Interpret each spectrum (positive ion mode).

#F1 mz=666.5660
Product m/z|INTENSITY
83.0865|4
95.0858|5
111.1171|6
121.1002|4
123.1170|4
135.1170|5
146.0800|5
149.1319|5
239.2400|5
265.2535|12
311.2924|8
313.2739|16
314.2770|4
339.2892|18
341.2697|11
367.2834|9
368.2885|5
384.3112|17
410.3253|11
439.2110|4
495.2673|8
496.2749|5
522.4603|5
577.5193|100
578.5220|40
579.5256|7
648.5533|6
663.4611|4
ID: Ion C40H76NO6+, likely [M+H]+ of C40H75NO6; structure open. Observed at 666 s.
Annotated peaks: 577.5193 = C37H69O4+; 384.3112 = C22H42NO4+; 341.2697 = C20H37O4+; 339.2892 = C21H39O3+; 313.2739 = C19H37O3+; 265.2535 = C18H33O+; 135.1170 = C10H15+; 111.1171 = C8H15+; 95.0858 = C7H11+

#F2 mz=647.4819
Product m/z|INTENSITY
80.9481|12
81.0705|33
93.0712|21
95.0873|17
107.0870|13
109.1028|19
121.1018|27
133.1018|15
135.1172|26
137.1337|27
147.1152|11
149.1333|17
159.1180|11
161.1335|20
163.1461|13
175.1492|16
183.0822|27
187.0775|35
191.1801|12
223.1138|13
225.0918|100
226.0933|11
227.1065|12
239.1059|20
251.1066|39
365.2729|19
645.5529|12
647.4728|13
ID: Tentative composition C46H63O2+. Observed at 667 s.
Annotated peaks: 251.1066 = C17H15O2+; 227.1065 = C15H15O2+; 225.0918 = C15H13O2+; 191.1801 = C14H23+; 175.1492 = C13H19+; 161.1335 = C12H17+; 159.1180 = C12H15+; 149.1333 = C11H17+; 137.1337 = C10H17+; 135.1172 = C10H15+; 133.1018 = C10H13+; 121.1018 = C9H13+; 81.0705 = C6H9+

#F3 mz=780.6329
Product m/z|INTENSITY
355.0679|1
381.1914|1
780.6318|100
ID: Ion formula C44H87NNaO8+; adduct and structure open. This ion alone may not settle the call. Observed at 683 s.

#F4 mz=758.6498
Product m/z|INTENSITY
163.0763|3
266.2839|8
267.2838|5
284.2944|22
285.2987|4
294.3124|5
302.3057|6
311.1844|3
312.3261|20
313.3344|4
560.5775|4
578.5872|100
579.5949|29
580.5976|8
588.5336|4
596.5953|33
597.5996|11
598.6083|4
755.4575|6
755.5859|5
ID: Likely the lipid HexCer 38:0;O2 (C44H87NO8, [M+H]+). Observed at 683 s.
Annotated peaks: 578.5872 = C38H76NO2+; 312.3261 = C20H42NO+; 302.3057 = C18H40NO2+; 266.2839 = C18H36N+

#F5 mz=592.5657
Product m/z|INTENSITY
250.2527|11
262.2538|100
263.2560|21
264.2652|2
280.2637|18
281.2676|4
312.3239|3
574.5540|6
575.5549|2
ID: Formula candidates: C38H74NO3+ (46% of fragment height). The first would be C38H73NO3 as [M+H]+. If C38H74NO3+: assigned ions: 280.2637 C18H34NO+, 262.2538 C18H32N+, 250.2527 C17H32N+. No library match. Observed at 690 s.

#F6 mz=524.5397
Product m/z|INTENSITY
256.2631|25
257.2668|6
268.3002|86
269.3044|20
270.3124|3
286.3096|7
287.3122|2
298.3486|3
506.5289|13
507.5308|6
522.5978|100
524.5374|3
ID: Ion C34H70NO2+, likely [M+H]+ of C34H69NO2; structure open. Observed at 693 s.

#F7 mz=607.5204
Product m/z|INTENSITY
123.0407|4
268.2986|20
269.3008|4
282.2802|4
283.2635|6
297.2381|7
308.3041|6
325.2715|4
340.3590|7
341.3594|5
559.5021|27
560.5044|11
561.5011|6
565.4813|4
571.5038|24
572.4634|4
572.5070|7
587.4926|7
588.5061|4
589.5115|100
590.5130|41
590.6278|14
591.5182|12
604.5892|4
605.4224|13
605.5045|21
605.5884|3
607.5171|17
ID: Likely inorganic or metal-containing ion. Observed at 694 s.

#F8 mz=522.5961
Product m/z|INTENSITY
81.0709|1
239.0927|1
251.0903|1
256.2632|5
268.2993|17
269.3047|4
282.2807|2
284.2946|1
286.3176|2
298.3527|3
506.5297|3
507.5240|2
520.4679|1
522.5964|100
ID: Tentative composition C36H76N+. This scan alone may not settle the call. Observed at 694 s.

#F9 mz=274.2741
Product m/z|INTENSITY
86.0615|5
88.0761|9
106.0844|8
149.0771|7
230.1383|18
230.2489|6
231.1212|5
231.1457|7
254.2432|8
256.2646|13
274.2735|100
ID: Ion formula C16H36NO2+; adduct and structure open. This scan alone may not settle the call. Observed at 696 s.

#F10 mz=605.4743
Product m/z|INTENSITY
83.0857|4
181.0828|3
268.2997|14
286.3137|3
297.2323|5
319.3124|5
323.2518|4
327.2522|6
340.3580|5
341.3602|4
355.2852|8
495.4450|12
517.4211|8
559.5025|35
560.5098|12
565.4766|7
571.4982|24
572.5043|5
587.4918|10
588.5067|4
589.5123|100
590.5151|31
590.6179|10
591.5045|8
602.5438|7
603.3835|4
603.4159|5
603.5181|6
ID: Tentative composition C35H66NaO6+. The call may need more than this one scan. Much of the strong signal is not assigned to this ion. Observed at 697 s.

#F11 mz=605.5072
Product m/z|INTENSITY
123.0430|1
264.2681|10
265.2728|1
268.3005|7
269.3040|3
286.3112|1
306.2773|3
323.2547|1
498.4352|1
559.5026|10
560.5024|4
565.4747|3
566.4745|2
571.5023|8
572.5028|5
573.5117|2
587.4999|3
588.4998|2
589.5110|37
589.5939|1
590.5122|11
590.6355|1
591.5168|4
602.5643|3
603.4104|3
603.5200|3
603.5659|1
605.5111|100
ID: Likely inorganic or metal-containing ion. Observed at 698 s.

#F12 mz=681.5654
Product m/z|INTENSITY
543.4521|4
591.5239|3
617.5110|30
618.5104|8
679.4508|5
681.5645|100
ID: Likely inorganic or metal-containing ion. Observed at 702 s.

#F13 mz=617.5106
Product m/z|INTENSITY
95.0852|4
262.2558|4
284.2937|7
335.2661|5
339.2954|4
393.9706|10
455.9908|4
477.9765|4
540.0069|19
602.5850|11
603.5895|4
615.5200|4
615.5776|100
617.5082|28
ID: Likely inorganic or metal-containing ion. Observed at 713 s.

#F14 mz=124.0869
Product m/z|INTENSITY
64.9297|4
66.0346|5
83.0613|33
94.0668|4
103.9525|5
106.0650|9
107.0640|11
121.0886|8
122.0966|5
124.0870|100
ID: Ion formula C6H10N3+; adduct and structure open. Observed at 729 s.

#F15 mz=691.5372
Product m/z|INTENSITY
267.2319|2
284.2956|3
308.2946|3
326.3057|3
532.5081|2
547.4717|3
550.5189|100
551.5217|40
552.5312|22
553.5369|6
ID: Tentative composition C37H76N2O7P+. Observed at 729 s.
Annotated peaks: 550.5189 = C35H68NO3+

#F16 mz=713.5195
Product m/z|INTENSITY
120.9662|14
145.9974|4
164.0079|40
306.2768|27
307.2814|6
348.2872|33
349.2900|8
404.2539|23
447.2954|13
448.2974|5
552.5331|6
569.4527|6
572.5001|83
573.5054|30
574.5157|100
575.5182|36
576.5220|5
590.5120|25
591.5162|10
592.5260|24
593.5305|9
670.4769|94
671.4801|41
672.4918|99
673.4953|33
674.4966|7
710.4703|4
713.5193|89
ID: Tentative composition C37H75N2NaO7P+. Observed at 731 s.

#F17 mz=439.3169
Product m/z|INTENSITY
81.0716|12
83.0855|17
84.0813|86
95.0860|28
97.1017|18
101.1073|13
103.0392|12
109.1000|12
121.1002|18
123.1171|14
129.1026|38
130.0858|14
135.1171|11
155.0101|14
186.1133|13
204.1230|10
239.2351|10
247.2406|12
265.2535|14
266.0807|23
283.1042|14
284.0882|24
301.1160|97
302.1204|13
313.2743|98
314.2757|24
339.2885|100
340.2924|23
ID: Tentative composition C24H43N2O5+. The call may need more than this one scan. Observed at 732 s.
Annotated peaks: 313.2743 = C19H37O3+; 265.2535 = C18H33O+; 204.1230 = C9H18NO4+; 186.1133 = C9H16NO3+; 155.0101 = C5H3N2O4+; 135.1171 = C10H15+; 130.0858 = C6H12NO2+; 129.1026 = C6H13N2O+; 123.1171 = C9H15+; 103.0392 = C4H7O3+; 101.1073 = C5H13N2+; 97.1017 = C7H13+; 95.0860 = C7H11+; 84.0813 = C5H10N+; 83.0855 = C6H11+

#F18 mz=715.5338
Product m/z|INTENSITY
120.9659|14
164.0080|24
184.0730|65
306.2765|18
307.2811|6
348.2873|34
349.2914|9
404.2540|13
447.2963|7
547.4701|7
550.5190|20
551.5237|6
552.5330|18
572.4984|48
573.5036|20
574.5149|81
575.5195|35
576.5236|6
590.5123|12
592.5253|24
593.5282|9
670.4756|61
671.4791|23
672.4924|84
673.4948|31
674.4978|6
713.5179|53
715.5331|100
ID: Neutral losses: C2H7N to 670.4756, C2H8NO4P to 574.5149. No confident formula. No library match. Observed at 732 s.

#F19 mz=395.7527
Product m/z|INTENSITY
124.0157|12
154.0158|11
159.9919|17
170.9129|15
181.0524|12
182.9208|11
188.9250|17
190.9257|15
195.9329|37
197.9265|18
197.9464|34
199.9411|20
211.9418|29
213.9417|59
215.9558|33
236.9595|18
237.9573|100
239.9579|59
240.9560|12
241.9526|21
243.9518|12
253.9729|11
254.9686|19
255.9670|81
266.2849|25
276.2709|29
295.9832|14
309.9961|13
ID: Likely inorganic or metal-containing ion. Observed at 734 s.

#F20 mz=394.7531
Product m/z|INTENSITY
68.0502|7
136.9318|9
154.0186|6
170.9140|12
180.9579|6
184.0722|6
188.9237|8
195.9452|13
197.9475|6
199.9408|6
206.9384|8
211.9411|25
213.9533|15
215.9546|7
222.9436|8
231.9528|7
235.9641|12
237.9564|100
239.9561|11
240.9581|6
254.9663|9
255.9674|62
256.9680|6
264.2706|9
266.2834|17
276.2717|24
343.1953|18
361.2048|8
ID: Likely inorganic or metal-containing ion. Observed at 735 s.

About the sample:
Organism: Homo sapiens
MS platform: maXis
Run details: time: time point 1; material: saliva; treatment: before tooth brushing; extract: methanol
Project: SEED - Saliva Metabolomics
